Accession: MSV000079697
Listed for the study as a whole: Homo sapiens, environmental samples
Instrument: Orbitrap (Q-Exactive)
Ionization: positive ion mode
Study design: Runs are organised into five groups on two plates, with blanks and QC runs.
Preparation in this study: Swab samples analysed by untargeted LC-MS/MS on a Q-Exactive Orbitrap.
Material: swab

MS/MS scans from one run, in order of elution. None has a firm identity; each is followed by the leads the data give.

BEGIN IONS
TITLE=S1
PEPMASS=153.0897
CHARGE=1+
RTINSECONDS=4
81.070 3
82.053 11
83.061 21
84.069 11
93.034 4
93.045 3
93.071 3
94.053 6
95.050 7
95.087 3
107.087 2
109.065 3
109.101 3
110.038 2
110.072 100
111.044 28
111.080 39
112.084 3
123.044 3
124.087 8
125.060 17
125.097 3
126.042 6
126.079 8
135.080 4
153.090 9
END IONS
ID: Best ion formula, uncertain: C9H13O2+.

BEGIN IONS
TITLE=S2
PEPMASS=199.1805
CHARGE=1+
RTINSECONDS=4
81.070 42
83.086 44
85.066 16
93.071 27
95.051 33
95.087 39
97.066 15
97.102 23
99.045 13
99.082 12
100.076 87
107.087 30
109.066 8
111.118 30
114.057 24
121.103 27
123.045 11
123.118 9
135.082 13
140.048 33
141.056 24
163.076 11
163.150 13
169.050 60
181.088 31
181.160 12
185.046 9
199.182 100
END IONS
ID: The ion is C11H23N2O+. This ion alone may not settle the call.

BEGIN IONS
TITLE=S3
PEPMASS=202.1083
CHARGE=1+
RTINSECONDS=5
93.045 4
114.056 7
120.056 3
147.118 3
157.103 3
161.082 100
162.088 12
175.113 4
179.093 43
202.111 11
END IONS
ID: The ion is C10H12N5+. This scan alone may not settle the call.
Peaks: m/z 161.082 C8H9N4+ | m/z 202.111 C10H12N5+ precursor

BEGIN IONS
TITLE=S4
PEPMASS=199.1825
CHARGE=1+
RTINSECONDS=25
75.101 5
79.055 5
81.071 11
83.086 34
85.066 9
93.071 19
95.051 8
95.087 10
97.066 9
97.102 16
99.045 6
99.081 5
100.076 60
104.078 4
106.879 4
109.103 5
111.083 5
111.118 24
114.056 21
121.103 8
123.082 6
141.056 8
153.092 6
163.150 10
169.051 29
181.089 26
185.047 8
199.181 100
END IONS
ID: Small ions: 100.076 C5H10NO+, 83.086 C6H11+.

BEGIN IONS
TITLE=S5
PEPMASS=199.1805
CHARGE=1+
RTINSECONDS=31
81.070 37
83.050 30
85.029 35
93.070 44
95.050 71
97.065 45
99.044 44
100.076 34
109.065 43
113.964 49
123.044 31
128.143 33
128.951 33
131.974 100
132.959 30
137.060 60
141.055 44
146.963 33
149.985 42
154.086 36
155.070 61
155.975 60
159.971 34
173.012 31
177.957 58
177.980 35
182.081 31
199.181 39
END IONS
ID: Likely inorganic or metal-containing ion. This scan alone may not settle the call.

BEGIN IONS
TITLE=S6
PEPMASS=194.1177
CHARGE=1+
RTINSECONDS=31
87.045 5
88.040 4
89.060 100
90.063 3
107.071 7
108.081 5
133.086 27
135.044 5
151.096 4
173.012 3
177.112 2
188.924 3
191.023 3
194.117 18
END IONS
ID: Best ion formula, uncertain: C11H16NO2+.
Peaks: m/z 87.045 C4H7O2+ | m/z 88.040 C3H6NO2+ | m/z 108.081 C7H10N+ | m/z 135.044 C8H7O2+ | m/z 194.117 C11H16NO2+ precursor

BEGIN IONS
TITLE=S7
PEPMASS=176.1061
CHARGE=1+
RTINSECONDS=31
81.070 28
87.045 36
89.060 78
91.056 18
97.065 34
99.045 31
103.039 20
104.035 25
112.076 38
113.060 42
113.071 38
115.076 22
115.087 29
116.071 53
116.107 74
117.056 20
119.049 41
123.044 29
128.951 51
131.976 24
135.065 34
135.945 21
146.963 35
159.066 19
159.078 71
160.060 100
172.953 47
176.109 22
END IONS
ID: Best ion formula, uncertain: C11H14NO+. This scan alone may not settle the call. Much of the strong signal is not assigned to this ion.

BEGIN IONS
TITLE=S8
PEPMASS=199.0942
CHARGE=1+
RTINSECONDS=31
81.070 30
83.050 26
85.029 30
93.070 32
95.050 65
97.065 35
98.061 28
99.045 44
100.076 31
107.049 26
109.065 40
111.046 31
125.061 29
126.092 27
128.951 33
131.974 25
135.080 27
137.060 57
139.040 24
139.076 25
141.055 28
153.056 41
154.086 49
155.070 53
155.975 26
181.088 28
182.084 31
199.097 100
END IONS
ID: Best ion formula, uncertain: C10H15O4+.

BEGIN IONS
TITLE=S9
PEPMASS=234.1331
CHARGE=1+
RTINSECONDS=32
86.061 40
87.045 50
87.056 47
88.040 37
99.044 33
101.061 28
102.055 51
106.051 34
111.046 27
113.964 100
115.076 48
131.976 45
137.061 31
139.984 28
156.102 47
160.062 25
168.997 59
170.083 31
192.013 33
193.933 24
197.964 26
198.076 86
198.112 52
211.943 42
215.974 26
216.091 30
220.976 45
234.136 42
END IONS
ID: Best ion formula, uncertain: C10H20NO5+. Much of the strong signal is not assigned to this ion.

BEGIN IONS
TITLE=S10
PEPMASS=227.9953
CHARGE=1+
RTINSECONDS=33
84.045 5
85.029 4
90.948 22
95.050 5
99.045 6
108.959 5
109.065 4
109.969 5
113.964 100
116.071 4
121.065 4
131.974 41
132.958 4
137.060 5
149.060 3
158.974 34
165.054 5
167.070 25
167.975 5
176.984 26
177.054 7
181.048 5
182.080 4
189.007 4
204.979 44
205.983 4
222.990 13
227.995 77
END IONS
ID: Reads as iron adduct ion (FeC7H10NO4+).

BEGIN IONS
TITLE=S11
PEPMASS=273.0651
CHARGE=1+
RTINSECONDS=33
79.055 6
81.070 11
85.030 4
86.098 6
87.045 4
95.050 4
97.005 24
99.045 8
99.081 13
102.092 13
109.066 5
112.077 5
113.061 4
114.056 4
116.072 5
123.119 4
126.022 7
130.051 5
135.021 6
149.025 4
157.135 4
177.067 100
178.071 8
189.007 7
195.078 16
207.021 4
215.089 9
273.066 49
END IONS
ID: Small ions: 102.092 C5H12NO+, 99.081 C6H11O+, 99.045 C5H7O2+, 81.070 C6H9+.

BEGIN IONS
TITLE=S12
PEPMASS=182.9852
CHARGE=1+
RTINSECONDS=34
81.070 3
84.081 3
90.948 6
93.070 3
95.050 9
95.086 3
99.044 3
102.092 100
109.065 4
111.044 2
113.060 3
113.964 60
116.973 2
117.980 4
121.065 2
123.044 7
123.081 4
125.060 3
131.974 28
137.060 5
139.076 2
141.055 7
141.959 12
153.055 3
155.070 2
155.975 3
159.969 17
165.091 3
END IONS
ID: Reads as iron adduct ion (FeC5H7N2O2+).

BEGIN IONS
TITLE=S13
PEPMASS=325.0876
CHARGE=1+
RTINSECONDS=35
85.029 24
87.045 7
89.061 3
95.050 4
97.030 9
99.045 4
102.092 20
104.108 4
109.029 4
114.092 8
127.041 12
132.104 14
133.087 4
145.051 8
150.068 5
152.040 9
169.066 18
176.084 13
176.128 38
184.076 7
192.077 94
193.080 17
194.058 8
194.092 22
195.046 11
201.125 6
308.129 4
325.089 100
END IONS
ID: Small ions: 145.051 C7H5N4+, 114.092 C6H12NO+, 102.092 C5H12NO+, 85.029 C4H5O2+.

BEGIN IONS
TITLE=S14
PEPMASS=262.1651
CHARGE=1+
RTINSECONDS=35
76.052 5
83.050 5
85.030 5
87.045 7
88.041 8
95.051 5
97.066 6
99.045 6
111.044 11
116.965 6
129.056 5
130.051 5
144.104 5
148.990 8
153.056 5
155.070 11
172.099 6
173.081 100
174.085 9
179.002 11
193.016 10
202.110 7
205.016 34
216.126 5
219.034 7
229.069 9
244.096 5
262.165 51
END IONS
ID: Best ion formula, uncertain: C12H24NO5+.
Peaks: m/z 111.044 C6H7O2+ | m/z 173.081 C8H13O4+ | m/z 262.165 C12H24NO5+ precursor

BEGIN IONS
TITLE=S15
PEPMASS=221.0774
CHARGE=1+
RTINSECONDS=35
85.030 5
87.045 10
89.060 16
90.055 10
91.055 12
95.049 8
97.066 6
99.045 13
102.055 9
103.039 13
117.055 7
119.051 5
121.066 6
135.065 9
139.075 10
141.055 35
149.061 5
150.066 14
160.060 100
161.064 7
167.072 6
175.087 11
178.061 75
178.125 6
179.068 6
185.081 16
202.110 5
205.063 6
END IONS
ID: Small ions: 117.055 C5H9O3+, 103.039 C4H7O3+, 102.055 C4H8NO2+, 99.045 C5H7O2+, 95.049 C6H7O+, 91.055 C7H7+, 90.055 C3H8NO2+, 89.060 C4H9O2+, 87.045 C4H7O2+.
